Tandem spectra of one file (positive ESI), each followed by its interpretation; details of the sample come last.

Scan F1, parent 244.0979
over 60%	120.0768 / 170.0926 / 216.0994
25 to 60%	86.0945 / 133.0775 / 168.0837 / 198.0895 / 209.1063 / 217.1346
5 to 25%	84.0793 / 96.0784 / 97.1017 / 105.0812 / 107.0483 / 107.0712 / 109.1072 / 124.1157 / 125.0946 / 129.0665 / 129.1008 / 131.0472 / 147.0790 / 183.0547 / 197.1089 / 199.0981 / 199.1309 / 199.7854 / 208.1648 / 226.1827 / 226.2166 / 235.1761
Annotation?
Best ion formula, uncertain: C14H14NO3+. It comes off at 3.1 min.

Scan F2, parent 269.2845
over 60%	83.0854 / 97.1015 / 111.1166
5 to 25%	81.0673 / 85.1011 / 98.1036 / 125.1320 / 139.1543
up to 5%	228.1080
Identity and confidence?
A weak lead: FOH 18:1, C18H36O, [M+H]+. It comes off at 5.7 min.
Peaks:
  125.1320: C9H17+
  111.1166: C8H15+
  97.1015: C7H13+
  85.1011: C6H13+
  83.0854: C6H11+

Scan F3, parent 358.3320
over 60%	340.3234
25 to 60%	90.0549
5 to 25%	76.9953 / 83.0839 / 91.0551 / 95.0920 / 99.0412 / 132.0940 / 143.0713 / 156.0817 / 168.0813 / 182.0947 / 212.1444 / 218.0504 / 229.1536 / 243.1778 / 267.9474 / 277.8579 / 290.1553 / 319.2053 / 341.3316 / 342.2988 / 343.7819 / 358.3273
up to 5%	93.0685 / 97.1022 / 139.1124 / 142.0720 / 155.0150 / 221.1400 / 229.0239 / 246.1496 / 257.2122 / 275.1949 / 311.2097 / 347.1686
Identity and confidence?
Composition C21H44NO3+; not identified further. It comes off at 4.2 min.

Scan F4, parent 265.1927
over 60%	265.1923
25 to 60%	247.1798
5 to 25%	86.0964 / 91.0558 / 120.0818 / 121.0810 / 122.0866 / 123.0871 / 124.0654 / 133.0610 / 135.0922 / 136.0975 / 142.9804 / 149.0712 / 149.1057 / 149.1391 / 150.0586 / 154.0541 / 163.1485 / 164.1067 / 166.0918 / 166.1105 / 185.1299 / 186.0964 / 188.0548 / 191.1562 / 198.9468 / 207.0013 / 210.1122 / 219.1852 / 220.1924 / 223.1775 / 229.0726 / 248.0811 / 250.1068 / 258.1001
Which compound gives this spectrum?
Losses from the precursor: CH2O2 to 219.1852. Low-mass fragments fit 163.1485 C12H19+, 86.0964 C5H12N+. No formula scored well. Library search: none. It comes off at 3.3 min.

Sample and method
Source given for the study: Homo sapiens
Mass spectrometer: maXis
Preparation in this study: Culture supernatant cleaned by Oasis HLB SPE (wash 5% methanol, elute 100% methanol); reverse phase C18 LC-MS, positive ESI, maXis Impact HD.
Run details: extract: SPE, 100% methanol elution; method: C18 reverse phase, positive ESI, maXis Impact HD; setting: anaerobic; material: culture supernatant; strain: Bacteroides vulgatus CL09T03C04; medium: tryptic soy broth
Project: HMP cultures full set
